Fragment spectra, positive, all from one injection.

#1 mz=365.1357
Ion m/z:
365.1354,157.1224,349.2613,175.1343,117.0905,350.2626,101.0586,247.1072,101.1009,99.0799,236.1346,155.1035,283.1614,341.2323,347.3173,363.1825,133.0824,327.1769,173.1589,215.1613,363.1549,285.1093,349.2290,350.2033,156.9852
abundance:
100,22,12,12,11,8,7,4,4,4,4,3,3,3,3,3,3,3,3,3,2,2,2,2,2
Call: Best ion formula, uncertain: C20H22NaO5+. This ion alone may not settle the call. Elutes at 140 s.

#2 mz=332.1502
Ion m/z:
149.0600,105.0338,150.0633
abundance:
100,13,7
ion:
C9H9O2+,C7H5O+,-
Call: [M+NH4]+ of C18H18O5; best candidate, uncertain: Diethylene glycol dibenzoate, O=C(OCCOCCOC(=O)c1ccccc1)c1ccccc1. Class: Benzene and substituted derivatives. Elutes at 140 s.
Possible structures for C18H18O5 [M+NH4]+ (probability): Diethylene glycol dibenzoate, O=C(OCCOCCOC(=O)c1ccccc1)c1ccccc1 65%; not listed 35%

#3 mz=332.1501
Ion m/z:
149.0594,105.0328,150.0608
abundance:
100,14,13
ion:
C9H9O2+,C7H5O+,-
Call: [M+NH4]+ of C18H18O5; best candidate, uncertain: Diethylene glycol dibenzoate, O=C(OCCOCCOC(=O)c1ccccc1)c1ccccc1. Class: Benzene and substituted derivatives. Elutes at 142 s.
Possible structures for C18H18O5 [M+NH4]+ (probability): Diethylene glycol dibenzoate, O=C(OCCOCCOC(=O)c1ccccc1)c1ccccc1 65%; not listed 35%

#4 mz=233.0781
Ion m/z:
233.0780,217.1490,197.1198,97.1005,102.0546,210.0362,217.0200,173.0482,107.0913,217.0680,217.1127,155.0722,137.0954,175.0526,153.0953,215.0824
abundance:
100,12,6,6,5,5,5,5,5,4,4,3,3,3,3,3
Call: Low-mass fragments fit 102.0546 C4H8NO2+, 97.1005 C7H13+. Elutes at 144 s.

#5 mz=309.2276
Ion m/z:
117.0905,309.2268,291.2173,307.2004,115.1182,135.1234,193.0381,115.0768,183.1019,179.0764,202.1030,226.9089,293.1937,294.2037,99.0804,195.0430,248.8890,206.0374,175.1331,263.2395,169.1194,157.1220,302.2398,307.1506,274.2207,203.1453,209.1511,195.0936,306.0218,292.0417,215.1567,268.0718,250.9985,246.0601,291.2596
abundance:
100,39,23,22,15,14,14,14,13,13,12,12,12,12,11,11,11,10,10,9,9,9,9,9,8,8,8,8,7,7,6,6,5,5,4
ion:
C6H13O2+,C15H33O6+ precursor,C15H31O5+ loss of H2O,-,-,-,-,-,-,-,-,-,C14H29O6+ loss of CH4,-,C6H11O+,-,-,-,C9H19O3+,-,-,C9H17O2+,-,-,-,-,-,-,-,-,-,-,-,-,-
Call: Best ion formula, uncertain: C15H33O6+. Elutes at 149 s.
Possible structures for C15H32O6 [M+H]+ (probability): PPG (5), CC(O)COC(C)COC(C)COC(C)COC(C)CO 43%; not listed 57%

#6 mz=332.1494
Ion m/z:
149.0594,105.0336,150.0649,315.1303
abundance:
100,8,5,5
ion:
C9H9O2+,C7H5O+,-,-
Call: The ion is C18H22NO5+. This scan alone may not settle the call. Elutes at 151 s.

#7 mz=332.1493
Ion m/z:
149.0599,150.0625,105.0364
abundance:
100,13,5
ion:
C9H9O2+,-,-
Call: The ion is C18H22NO5+. This scan alone may not settle the call. Elutes at 155 s.

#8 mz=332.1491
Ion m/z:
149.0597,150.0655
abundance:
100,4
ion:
C9H9O2+,-
Call: The ion is C18H22NO5+. This scan alone may not settle the call. Elutes at 157 s.

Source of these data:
Acquired on: maXis
Run type: blank
Study: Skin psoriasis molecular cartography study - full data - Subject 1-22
